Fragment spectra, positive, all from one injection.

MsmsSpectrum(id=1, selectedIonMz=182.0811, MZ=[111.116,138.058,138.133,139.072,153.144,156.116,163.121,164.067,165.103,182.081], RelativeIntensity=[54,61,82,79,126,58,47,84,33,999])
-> Tentative composition C9H12NO3+. This scan alone may not settle the call. Retention 493 s.

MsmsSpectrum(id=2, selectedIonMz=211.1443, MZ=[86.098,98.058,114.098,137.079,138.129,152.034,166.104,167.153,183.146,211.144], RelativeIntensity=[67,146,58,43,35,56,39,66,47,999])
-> Likely formula C11H18N2O2 ([M+H]+, ion C11H19N2O2+). Retention 495 s.

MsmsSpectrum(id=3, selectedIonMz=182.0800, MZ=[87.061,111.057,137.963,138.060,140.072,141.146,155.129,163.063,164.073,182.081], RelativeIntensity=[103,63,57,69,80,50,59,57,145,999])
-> Tentative composition C9H12NO3+. This scan alone may not settle the call. Retention 496 s.

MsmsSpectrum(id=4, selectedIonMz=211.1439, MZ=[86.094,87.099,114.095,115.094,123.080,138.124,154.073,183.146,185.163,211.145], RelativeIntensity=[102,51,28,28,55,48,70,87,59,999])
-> [M+H]+ of C11H18N2O2; a weak lead is Cyclo(proline-leucine), CC(C)CC1NC(=O)C2CCCN2C1=O or something close to it. Retention 497 s.

MsmsSpectrum(id=5, selectedIonMz=211.1439, MZ=[86.096,114.089,123.090,154.048,154.072,167.157,168.151,169.076,183.148,211.144], RelativeIntensity=[151,47,34,40,112,45,38,33,146,999], label=["C5H12N+","","C7H11N2+","","","","","","C10H19N2O+","C11H19N2O2+ precursor"])
-> Likely formula C11H18N2O2 ([M+H]+, ion C11H19N2O2+). Likely class: Carboxylic acids and derivatives. Estimated probability 0.80. Retention 498 s.
Ranked candidates for C11H18N2O2 [M+H]+: Cyclo(proline-leucine), CC(C)CC1NC(=O)C2CCCN2C1=O 0.22; CCCCC1NC(=O)C2CCCN2C1=O 0.07; none of these 0.71

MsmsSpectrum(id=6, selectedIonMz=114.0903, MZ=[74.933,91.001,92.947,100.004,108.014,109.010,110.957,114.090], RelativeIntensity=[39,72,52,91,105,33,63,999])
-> Tentative composition C6H12NO+. This scan alone may not settle the call. Retention 498 s.

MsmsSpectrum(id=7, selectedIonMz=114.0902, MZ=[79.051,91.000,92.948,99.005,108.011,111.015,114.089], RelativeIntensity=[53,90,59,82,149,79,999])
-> Tentative composition C6H12NO+. This scan alone may not settle the call. Retention 501 s.

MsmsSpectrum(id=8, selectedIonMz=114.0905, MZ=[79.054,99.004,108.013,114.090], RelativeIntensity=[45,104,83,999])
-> The ion is C6H12NO+. This scan alone may not settle the call. Retention 506 s.

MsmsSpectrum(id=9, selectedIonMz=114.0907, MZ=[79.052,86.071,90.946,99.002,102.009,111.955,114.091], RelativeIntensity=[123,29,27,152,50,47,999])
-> The ion is C6H12NO+. This scan alone may not settle the call. Retention 511 s.

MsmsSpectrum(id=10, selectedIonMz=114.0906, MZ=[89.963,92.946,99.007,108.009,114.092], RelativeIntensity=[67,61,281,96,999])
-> The ion is C6H12NO+. This scan alone may not settle the call. Retention 511 s.

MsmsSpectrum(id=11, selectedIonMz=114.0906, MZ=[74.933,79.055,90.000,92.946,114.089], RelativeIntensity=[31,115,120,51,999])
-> Tentative composition C6H12NO+. This scan alone may not settle the call. Retention 519 s.

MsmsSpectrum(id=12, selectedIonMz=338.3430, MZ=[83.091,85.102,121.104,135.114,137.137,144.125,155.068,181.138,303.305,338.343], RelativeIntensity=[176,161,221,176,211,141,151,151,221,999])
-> Tentative composition C22H44NO+. This scan alone may not settle the call. Retention 520 s.

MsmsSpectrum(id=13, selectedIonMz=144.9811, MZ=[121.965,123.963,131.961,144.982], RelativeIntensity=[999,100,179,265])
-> Reads as inorganic or metal-containing ion. Estimated probability 0.80. Retention 523 s.

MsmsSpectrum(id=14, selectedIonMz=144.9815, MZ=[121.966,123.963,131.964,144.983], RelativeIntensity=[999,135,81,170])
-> Reads as inorganic or metal-containing ion. Estimated probability 0.80. Retention 524 s.

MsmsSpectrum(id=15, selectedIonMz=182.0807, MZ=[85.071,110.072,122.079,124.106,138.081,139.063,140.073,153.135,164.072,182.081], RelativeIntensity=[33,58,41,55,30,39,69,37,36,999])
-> Tentative composition C9H12NO3+. Retention 526 s.

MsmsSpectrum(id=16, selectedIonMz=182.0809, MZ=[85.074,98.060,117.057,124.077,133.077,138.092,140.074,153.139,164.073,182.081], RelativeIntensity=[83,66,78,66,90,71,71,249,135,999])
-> Tentative composition C9H12NO3+. Retention 526 s.

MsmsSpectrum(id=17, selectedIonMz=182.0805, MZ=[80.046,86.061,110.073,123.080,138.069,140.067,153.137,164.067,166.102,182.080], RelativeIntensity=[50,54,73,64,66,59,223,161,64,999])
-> Tentative composition C9H12NO3+. This scan alone may not settle the call. Retention 528 s.

MsmsSpectrum(id=18, selectedIonMz=211.1441, MZ=[86.097,98.059,100.075,110.061,114.081,138.127,150.070,154.071,183.148,211.144], RelativeIntensity=[230,90,64,76,78,152,78,190,235,999], label=["C5H12N+","C5H8NO+","C5H10NO+","","","C9H16N+","","","C10H19N2O+","C11H19N2O2+ precursor"])
-> [M+H]+ of C11H18N2O2; a weak lead is Cyclo(proline-leucine), CC(C)CC1NC(=O)C2CCCN2C1=O or something close to it. Likely class: Carboxylic acids and derivatives. Estimated probability 0.63. Retention 532 s.
Ranked candidates for C11H18N2O2 [M+H]+: Cyclo(proline-leucine), CC(C)CC1NC(=O)C2CCCN2C1=O 0.43; CCCCC1NC(=O)C2CCCN2C1=O 0.06; none of these 0.51

MsmsSpectrum(id=19, selectedIonMz=139.0856, MZ=[98.068,110.082,116.971,121.075,139.085], RelativeIntensity=[76,98,42,135,999], label=["","","","C7H9N2+","C7H11N2O+ precursor"])
-> Tentative composition C7H11N2O+. Estimated probability 0.57. Retention 534 s.

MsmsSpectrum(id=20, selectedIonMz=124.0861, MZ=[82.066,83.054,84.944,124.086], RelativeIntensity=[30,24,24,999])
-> The ion is C6H10N3+. This scan alone may not settle the call. Retention 537 s.

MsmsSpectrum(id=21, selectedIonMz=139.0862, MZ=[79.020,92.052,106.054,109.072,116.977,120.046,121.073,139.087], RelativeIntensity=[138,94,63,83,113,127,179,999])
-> Tentative composition C7H11N2O+. This scan alone may not settle the call. Retention 537 s.

MsmsSpectrum(id=22, selectedIonMz=139.0857, MZ=[96.064,96.082,98.091,109.068,121.074,122.078,139.086], RelativeIntensity=[62,75,71,68,357,68,999], label=["","C6H10N+","","","C7H9N2+","","C7H11N2O+ precursor"])
-> Tentative composition C7H11N2O+. Estimated probability 0.52. Retention 538 s.
Ranked candidates for C7H10N2O [M+H]+: N-(4-methyl-3-methylidene-4H-pyridin-2-yl)hydroxylamine, C=C1C(NO)=NC=CC1C 0.26; 3-hydroxy-2-prop-2-enyl-4H-pyrimidine, C=CCC1=NC=CCN1O 0.03; 1-hydroxy-N,6-dimethylpyridin-2-imine, CN=c1cccc(C)n1O 0.03; none of these 0.68

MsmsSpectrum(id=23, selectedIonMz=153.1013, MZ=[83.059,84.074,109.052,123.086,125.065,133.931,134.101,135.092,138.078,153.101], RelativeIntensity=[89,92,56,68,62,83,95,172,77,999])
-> Tentative composition C8H13N2O+. This scan alone may not settle the call. Retention 543 s.

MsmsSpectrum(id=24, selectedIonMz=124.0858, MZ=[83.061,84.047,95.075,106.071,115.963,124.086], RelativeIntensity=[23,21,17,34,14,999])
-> Tentative composition C6H10N3+. This scan alone may not settle the call. Retention 545 s.

MsmsSpectrum(id=25, selectedIonMz=124.0864, MZ=[83.059,105.953,124.087], RelativeIntensity=[50,14,999], label=["C4H7N2+","","C6H10N3+ precursor"])
-> The ion is C6H10N3+. This scan alone may not settle the call. Estimated probability 0.98. Retention 546 s.

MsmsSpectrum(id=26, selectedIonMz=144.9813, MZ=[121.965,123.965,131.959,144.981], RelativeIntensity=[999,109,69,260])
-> Reads as inorganic or metal-containing ion. Estimated probability 0.80. Retention 555 s.

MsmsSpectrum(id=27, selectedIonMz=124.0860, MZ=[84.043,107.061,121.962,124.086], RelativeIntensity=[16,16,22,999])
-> The ion is C6H10N3+. This scan alone may not settle the call. Retention 556 s.

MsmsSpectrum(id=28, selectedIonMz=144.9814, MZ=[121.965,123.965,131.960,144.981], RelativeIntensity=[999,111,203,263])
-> Reads as inorganic or metal-containing ion. Estimated probability 0.80. Retention 556 s.

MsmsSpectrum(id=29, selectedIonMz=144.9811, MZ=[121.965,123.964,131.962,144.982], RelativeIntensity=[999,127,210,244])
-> Reads as inorganic or metal-containing ion. Estimated probability 0.80. Retention 557 s.

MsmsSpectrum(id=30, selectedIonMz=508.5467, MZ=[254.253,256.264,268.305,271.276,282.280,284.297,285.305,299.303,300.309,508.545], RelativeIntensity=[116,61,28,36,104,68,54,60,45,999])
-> Tentative composition C34H70NO+. This scan alone may not settle the call. Retention 561 s.

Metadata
Species: Escherichia coli
Acquired on: maXis 4G
Medium: tryptic soy broth
Material: culture supernatant
Extract: solid-phase extraction, methanol eluate
Dataset: AMG Bloom Attack
MassIVE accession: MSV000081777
